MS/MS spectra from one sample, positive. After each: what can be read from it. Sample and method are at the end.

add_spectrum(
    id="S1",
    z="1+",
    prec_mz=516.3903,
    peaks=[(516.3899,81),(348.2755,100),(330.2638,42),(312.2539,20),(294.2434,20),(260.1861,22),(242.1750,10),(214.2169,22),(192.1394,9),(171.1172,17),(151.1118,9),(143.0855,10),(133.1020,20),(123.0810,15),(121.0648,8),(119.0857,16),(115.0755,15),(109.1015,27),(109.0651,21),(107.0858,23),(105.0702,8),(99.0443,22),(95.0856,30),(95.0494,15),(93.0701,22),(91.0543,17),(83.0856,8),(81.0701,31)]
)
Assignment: By mass alone: 109.1015 C8H13+, 95.0856 C7H11+, 81.0701 C6H9+. No confident formula. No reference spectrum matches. Retention time: 472 s.

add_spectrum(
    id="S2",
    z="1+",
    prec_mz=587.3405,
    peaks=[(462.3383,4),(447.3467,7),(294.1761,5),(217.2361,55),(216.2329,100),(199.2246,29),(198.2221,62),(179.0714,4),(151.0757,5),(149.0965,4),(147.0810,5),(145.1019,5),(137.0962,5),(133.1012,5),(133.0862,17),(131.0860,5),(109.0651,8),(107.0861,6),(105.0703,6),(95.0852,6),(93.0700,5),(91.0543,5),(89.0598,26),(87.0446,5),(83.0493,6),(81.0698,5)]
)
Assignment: By mass alone: 133.0862 C6H13O3+, 109.0651 C7H9O+, 89.0598 C4H9O2+. No confident formula. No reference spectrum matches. Retention time: 452 s.

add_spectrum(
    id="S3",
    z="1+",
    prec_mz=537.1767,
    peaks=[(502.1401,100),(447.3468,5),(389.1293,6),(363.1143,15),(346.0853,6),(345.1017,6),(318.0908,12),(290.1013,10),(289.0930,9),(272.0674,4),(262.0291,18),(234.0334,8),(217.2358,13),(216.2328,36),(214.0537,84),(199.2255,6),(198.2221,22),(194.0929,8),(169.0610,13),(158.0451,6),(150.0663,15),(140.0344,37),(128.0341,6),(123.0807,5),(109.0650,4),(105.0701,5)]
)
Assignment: By mass alone: 169.0610 C7H9N2O3+, 158.0451 C6H8NO4+, 140.0344 C6H6NO3+. No confident formula. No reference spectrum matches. Retention time: 453 s.

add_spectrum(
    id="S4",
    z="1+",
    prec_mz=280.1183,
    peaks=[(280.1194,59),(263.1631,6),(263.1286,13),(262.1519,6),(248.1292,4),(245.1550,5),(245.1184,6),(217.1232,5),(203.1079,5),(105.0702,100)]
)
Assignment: By mass alone: 105.0702 C8H9+. No confident formula. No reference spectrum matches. Retention time: 473 s.

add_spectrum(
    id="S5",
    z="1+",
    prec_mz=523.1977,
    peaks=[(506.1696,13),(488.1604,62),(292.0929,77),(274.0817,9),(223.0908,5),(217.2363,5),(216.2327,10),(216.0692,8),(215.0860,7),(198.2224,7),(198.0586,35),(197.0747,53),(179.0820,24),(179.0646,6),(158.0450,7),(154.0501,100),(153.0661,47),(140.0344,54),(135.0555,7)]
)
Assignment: By mass alone: 154.0501 C7H8NO3+, 153.0661 C7H9N2O2+, 140.0344 C6H6NO3+. No confident formula. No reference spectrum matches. Retention time: 453 s.

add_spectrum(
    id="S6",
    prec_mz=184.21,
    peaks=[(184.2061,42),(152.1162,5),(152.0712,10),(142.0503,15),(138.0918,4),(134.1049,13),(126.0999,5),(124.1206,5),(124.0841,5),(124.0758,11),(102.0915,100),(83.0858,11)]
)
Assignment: No confident formula. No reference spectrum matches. Retention time: 463 s.

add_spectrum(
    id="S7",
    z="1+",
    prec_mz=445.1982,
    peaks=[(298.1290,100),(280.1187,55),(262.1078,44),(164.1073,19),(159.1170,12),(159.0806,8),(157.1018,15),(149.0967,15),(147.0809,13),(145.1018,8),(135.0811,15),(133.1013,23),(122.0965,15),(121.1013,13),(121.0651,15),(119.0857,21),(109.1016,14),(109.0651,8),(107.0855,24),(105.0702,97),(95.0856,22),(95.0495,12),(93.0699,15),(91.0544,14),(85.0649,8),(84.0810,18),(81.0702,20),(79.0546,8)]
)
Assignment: By mass alone: 133.1013 C10H13+, 107.0855 C8H11+, 105.0702 C8H9+. No confident formula. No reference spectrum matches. Retention time: 474 s.

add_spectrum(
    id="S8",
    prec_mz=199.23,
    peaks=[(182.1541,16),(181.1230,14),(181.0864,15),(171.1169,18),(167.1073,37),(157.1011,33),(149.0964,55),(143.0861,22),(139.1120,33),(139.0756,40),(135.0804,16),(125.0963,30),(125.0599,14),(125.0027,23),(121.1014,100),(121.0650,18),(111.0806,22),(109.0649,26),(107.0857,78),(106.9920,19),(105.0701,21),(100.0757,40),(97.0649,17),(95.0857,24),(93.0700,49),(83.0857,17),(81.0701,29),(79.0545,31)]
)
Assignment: No confident formula. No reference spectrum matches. Retention time: 461 s.

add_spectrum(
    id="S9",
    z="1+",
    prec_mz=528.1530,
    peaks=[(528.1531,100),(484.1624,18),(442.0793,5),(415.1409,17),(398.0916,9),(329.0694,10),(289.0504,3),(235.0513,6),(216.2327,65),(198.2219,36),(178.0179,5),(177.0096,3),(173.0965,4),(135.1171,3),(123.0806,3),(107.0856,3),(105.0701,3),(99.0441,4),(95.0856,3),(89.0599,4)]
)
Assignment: By mass alone: 107.0856 C8H11+, 99.0441 C5H7O2+, 89.0599 C4H9O2+. No confident formula. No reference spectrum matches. Retention time: 453 s.

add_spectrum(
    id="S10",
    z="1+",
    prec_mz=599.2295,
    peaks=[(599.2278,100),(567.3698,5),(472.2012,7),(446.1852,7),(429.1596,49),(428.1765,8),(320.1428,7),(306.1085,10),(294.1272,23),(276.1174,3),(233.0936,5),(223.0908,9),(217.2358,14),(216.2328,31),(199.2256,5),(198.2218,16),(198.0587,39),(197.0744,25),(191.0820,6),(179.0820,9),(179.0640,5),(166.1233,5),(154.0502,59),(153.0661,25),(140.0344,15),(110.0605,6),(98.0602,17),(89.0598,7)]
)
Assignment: By mass alone: 154.0502 C7H8NO3+, 153.0661 C7H9N2O2+, 98.0602 C5H8NO+. No confident formula. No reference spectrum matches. Retention time: 454 s.

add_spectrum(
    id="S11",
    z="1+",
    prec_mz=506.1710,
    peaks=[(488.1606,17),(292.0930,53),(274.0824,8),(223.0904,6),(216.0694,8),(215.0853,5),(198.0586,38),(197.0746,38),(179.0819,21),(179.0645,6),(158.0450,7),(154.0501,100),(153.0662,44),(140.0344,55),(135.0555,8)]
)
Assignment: By mass alone: 154.0501 C7H8NO3+, 153.0662 C7H9N2O2+, 140.0344 C6H6NO3+. No confident formula. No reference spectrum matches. Retention time: 452 s.

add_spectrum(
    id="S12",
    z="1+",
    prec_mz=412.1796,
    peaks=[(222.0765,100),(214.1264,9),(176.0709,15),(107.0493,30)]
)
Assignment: By mass alone: 107.0493 C7H7O+. No confident formula. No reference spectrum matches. Retention time: 462 s.

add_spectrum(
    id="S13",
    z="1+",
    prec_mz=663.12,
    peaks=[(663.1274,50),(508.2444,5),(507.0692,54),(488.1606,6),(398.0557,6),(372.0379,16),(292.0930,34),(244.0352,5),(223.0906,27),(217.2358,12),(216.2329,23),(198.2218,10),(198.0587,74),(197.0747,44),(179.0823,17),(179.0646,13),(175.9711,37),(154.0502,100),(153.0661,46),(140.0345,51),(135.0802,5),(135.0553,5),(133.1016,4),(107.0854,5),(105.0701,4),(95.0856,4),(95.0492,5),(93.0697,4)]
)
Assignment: By mass alone: 154.0502 C7H8NO3+, 153.0661 C7H9N2O2+, 140.0345 C6H6NO3+. No confident formula. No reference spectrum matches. Retention time: 454 s.

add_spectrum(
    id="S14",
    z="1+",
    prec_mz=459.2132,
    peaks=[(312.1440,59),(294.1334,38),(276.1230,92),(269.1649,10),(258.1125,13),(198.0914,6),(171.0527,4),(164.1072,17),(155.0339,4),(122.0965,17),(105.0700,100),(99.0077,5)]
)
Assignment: By mass alone: 164.1072 C10H14NO+, 122.0965 C8H12N+, 105.0700 C8H9+. No confident formula. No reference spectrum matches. Retention time: 467 s.

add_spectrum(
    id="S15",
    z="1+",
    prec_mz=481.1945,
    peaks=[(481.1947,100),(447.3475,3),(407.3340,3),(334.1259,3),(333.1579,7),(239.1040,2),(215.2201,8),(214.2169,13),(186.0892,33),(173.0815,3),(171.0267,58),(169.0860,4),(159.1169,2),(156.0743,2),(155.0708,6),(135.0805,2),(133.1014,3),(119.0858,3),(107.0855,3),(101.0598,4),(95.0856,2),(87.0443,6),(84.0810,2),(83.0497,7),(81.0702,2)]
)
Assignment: By mass alone: 155.0708 C8H11O3+, 87.0443 C4H7O2+, 83.0497 C5H7O+. No confident formula. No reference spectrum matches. Retention time: 469 s.

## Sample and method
Source given for the study: environmental samples
Acquired on: Q Exactive
Setting: coral reef, Moorea
Material: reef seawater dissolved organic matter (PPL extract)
Extract: solid-phase extraction (PPL)
Study: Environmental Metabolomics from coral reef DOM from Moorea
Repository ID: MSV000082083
